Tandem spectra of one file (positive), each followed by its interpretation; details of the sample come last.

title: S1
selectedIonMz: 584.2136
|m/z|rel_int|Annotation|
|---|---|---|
|198.102|6|C12H12N3+|
|460.137|4||
|478.147|7||
|566.203|100|C31H28N5O6+ (loss of H2O)|
|567.206|43||
|568.209|7||
END
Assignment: Tentatively COC(=O)c1c(-c2cc(OC)c(OC)c(OC)c2)c2ccnc(OCc3ncccn3)c2c(=O)n1Cc1ccnc(C)c1 (C31H29N5O7, [M+H]+).
Chance of each structure for C31H29N5O7 [M+H]+: COC(=O)c1c(-c2cc(OC)c(OC)c(OC)c2)c2ccnc(OCc3ncccn3)c2c(=O)n1Cc1ccnc(C)c1: 0.59; COC(=O)c1c(-c2cc(OC)c(OC)c(OC)c2)c2ccc(OCc3cnccn3)nc2c(=O)n1Cc1ccnc(C)c1: 0.03; something else: 0.38

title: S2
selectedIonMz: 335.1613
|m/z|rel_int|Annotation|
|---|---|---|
|87.044|16||
|165.054|21||
|185.071|12|C11H9N2O+|
|237.096|11||
|251.111|11||
|252.113|95|C15H14N3O+ (loss of C3H5N3)|
|253.116|15||
|265.133|34||
|277.108|35|C16H13N4O+ (loss of C2H6N2)|
|279.111|9||
|291.124|13|C17H15N4O+ (loss of CH4N2)|
|293.127|10|C16H15N5O+•|
|294.135|100|C16H16N5O+ (loss of C2H3N)|
|295.138|16||
|308.150|32|C17H18N5O+ (loss of HCN)|
|309.123|9||
|319.107|64||
|320.138|32|C17H16N6O+•|
END
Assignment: Best ion formula, uncertain: C18H19N6O+.

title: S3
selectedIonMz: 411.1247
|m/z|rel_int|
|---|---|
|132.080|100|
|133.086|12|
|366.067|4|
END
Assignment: Small ions: 132.080 C9H10N+. Candidate ion formulas, none certain: C14H23N2O12+, score 0.36.

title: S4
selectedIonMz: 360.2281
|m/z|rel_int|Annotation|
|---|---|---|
|215.081|5|C12H11N2O2+|
|271.144|100|C16H19N2O2+ (loss of C4H11NO)|
|272.147|17||
END
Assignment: Ion C20H30N3O3+, likely [M+H]+ of C20H29N3O3; structure open.
Chance of each structure for C20H29N3O3 [M+H]+: CCCCOc1cc(C(=O)NCC[N+]([O-])(CC)CC)c2ccccc2n1: 0.11; something else: 0.89

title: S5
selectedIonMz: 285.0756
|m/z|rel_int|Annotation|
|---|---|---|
|91.870|5||
|105.070|5|C8H9+|
|128.953|30||
|144.927|65||
|149.023|21|C8H5O3+|
|153.018|100|C7H5O4+|
|159.044|15|C10H7O2+|
|160.901|40||
|162.899|7||
|173.059|10|C11H9O2+|
|184.888|5||
|229.085|45|C14H13O3+ (loss of C2O2)|
|239.070|5|C15H11O3+ (loss of CH2O2)|
|244.933|21||
|257.080|58|C15H13O4+ (loss of CO)|
|258.084|6||
|267.065|21|C16H11O4+ (loss of H2O)|
|268.128|10||
END
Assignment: Ion C16H13O5+, likely [M+H]+ of C16H12O5; structure open.

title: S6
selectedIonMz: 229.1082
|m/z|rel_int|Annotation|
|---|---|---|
|95.085|4||
|186.089|4||
|188.082|16|C10H10N3O+ (loss of C2H3N)|
|195.138|3||
|199.098|6|C11H11N4+ (loss of CH2O)|
|201.113|6|C11H13N4+ (loss of CO)|
|202.093|80||
|203.101|7||
|214.085|100|C11H10N4O+•|
|215.089|10||
END
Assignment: Ion C12H13N4O+, likely [M+H]+ of C12H12N4O; structure open.

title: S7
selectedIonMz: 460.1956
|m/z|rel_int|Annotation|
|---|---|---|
|98.096|75||
|99.100|5||
|130.000|4||
|169.086|6|C9H13O3+|
|185.059|4|C12H9O2+|
|219.065|3||
|229.049|23|C13H9O4+|
|230.052|3||
|247.060|83|C13H11O5+|
|248.063|11||
|313.107|13|C18H17O5+|
|351.122|5|C21H19O5+|
|362.121|8||
|374.122|12|C19H20NO7+ (loss of C5H10O)|
|379.117|3||
|397.128|100|C22H21O7+ (loss of C2H9NO)|
|398.131|23||
END
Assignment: Best ion formula, uncertain: C24H30NO8+.

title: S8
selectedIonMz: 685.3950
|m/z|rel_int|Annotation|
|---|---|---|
|162.055|6|C9H8NO2+|
|182.154|45|C11H20NO+|
|183.157|5||
|343.201|100|C20H27N2O3+|
|344.204|21||
END
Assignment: Best ion formula, uncertain: C40H53N4O6+.

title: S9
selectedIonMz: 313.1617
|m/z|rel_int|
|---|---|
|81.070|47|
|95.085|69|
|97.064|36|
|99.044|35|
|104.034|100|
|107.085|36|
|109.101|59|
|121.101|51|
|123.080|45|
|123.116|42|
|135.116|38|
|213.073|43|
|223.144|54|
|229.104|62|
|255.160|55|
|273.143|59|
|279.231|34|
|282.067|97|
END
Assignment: Small ions: 135.116 C10H15+, 123.116 C9H15+, 123.080 C8H11O+, 121.101 C9H13+, 109.101 C8H13+, 107.085 C8H11+, 104.034 C3H6NO3+, 99.044 C5H7O2+, 97.064 C6H9O+, 95.085 C7H11+, 81.070 C6H9+.

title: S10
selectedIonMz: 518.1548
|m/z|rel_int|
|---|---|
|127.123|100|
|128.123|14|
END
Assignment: Small ions: 127.123 C7H15N2+. Candidate ion formulas, none certain: C27H29BrN5O+, score 0.12.

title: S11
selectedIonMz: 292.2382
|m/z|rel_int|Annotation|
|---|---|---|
|100.112|4|C6H14N+|
|101.068|9||
|117.139|24|C6H17N2+|
|143.118|100|C7H15N2O+|
|144.118|8||
|233.165|63|C14H21N2O+ (loss of C3H9N)|
|234.171|9||
END
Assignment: Tentatively 1-(4-tert-butylphenyl)-3-[3-(propan-2-ylamino)propyl]urea, CC(C)NCCCNC(=O)Nc1ccc(C(C)(C)C)cc1 (C17H29N3O, [M+H]+). Likely class: Benzene and substituted derivatives.
Chance of each structure for C17H29N3O [M+H]+: 1-(4-tert-butylphenyl)-3-[3-(propan-2-ylamino)propyl]urea, CC(C)NCCCNC(=O)Nc1ccc(C(C)(C)C)cc1: 0.64; something else: 0.36

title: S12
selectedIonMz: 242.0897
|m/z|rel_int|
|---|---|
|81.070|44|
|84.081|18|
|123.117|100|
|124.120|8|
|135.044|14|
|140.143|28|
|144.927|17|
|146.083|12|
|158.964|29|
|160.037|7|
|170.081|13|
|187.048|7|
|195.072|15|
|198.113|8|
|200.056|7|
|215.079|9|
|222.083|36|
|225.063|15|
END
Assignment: Neutral losses: NH3 to 225.063, HF to 222.083. Small ions: 170.081 C8H12NO3+, 84.081 C5H10N+, 81.070 C6H9+.

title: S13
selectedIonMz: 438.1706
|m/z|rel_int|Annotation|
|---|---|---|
|357.182|100|C21H21N6+ (loss of H3NO2S)|
|358.185|21||
|421.144|5|C21H21N6O2S+ (loss of NH3)|
END
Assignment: Tentatively Pazopanib, Cc1ccc(Nc2nccc(N(C)c3ccc4c(C)n(C)nc4c3)n2)cc1S(N)(=O)=O (C21H23N7O2S, [M+H]+).
Chance of each structure for C21H23N7O2S [M+H]+: Pazopanib, Cc1ccc(Nc2nccc(N(C)c3ccc4c(C)n(C)nc4c3)n2)cc1S(N)(=O)=O: 0.66; Cc1ccc(Nc2ccnc(N(C)c3ccc4c(C)n(C)nc4c3)n2)cc1S(N)(=O)=O: 0.04; something else: 0.30

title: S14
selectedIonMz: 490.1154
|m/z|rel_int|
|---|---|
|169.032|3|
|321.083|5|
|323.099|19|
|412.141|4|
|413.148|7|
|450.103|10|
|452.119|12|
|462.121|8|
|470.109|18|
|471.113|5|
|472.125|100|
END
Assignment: Best ion formula, uncertain: C22H19F3N5O3S+. Much of the strong signal is not assigned to this ion.

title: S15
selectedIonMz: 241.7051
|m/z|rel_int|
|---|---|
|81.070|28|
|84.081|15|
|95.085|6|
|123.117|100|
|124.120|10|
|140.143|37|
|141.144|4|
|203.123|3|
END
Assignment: Not annotated.

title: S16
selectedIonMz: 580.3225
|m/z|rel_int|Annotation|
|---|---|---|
|136.039|4|C7H6NO2+|
|146.019|13|C3H4N3O4+|
|155.106|5|C9H15O2+|
|164.034|52|C8H6NO3+|
|165.035|5||
|182.044|25|C8H8NO4+|
|183.138|67|C11H19O2+|
|184.141|7||
|219.076|10|C11H11N2O3+|
|247.071|100|C12H11N2O4+|
|248.065|17|C8H12N2O7+•|
|265.081|71|C12H13N2O5+|
|266.085|10||
|271.190|31|C15H27O4+|
|272.193|5||
|309.045|27||
|310.048|4||
|416.201|4||
END
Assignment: Best ion formula, uncertain: C29H46N3O9+.

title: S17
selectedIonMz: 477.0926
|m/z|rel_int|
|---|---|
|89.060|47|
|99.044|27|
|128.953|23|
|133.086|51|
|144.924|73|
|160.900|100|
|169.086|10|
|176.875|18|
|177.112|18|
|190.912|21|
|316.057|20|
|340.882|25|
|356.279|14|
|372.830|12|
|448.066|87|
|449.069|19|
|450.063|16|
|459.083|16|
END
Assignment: Neutral losses: H2O to 459.083. Small ions: 169.086 C9H13O3+, 133.086 C6H13O3+, 99.044 C5H7O2+, 89.060 C4H9O2+.

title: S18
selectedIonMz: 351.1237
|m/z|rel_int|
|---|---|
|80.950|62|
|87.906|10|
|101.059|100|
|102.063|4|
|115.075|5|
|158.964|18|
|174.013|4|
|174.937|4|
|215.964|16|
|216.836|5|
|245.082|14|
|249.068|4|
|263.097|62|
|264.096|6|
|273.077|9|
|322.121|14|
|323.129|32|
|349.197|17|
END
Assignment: Neutral losses: CO to 323.129. Small ions: 101.059 C5H9O2+.

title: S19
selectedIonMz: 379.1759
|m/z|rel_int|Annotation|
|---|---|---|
|135.044|100|C8H7O2+|
|136.051|10|C6H6N3O+|
|177.066|6|C9H9N2O2+|
|243.124|20|C13H15N4O+|
|244.132|23|C13H16N4O+•|
|245.136|3||
|309.134|14|C17H17N4O2+ (loss of C4H6O)|
END
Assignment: Best ion formula, uncertain: C21H23N4O3+.
Chance of each structure for C21H22N4O3 [M+H]+: COc1nc2ccccc2nc1N1CCN(Cc2ccc3c(c2)OCO3)CC1: 0.46; something else: 0.54

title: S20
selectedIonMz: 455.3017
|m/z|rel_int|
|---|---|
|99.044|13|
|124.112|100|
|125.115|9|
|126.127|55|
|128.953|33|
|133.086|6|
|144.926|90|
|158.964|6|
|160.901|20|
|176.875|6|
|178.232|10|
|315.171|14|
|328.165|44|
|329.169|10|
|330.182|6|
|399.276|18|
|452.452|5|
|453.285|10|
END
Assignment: Small ions: 133.086 C6H13O3+, 126.127 C8H16N+, 124.112 C8H14N+, 99.044 C5H7O2+.

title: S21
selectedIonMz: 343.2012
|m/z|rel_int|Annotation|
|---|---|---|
|100.076|11|C5H10NO+|
|162.055|21|C9H8NO2+|
|182.154|100|C11H20NO+|
|183.157|12||
END
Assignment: Tentatively cilostamide, CN(C(=O)CCCOc1ccc2[nH]c(=O)ccc2c1)C1CCCCC1 (C20H26N2O3, [M+H]+).
Chance of each structure for C20H26N2O3 [M+H]+: cilostamide, CN(C(=O)CCCOc1ccc2[nH]c(=O)ccc2c1)C1CCCCC1: 0.66; CN(C(=O)CCCOc1ccc2ccc(=O)[nH]c2c1)C1CCCCC1: 0.09; something else: 0.25

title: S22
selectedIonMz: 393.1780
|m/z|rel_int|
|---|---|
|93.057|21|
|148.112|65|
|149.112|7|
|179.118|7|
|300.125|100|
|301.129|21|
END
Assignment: Small ions: 148.112 C10H14N+. Candidate ion formulas, none certain: C21H26N2NaO4+, score 0.17.

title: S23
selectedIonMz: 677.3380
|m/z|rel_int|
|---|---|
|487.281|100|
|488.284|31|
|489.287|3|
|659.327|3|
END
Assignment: Candidate ion formulas, none certain: C33H49N4O11+, score 0.11.

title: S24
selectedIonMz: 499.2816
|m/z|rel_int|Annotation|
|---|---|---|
|179.154|4||
|197.165|20|C11H21N2O+|
|303.124|31|C18H15N4O+|
|304.127|6||
|381.171|14|C24H21N4O+|
|382.174|4||
|383.187|3||
|399.181|100|C24H23N4O2+|
|400.184|27||
|401.188|3||
|481.271|29|C29H33N6O+ (loss of H2O)|
|482.274|10||
END
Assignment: Ion C29H35N6O2+, likely [M+H]+ of C29H34N6O2; structure open.

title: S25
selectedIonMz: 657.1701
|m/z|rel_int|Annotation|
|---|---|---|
|84.081|100|C5H10N+|
|85.082|4||
|153.139|76|C9H17N2+|
|154.139|5||
|504.030|17|C23H18Cl2N2O5S+•|
|505.033|4||
|506.028|8||
|570.101|93|C28H26Cl2N3O4S+ (loss of C4H9NO)|
|571.104|30||
|572.098|49||
END
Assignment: [M+H]+ of C32H34Cl2N4O5S; a weak lead is Cc1[nH]c(C=C2C(=O)Nc3ccc(S(=O)(=O)Cc4c(Cl)cccc4Cl)cc32)c(C)c1C(=O)N1CCCC1CN1CCOCC1 or something close to it.
Chance of each structure for C32H34Cl2N4O5S [M+H]+: Cc1[nH]c(C=C2C(=O)Nc3ccc(S(=O)(=O)Cc4c(Cl)cccc4Cl)cc32)c(C)c1C(=O)N1CCCC1CN1CCOCC1: 0.13; Cc1[nH]c(C=C2C(=O)Nc3ccc(S(=O)(=O)Cc4c(Cl)cccc4Cl)cc32)c(C)c1C(=O)N1CCCC1CN1CCC(O)C1: 0.10; something else: 0.77
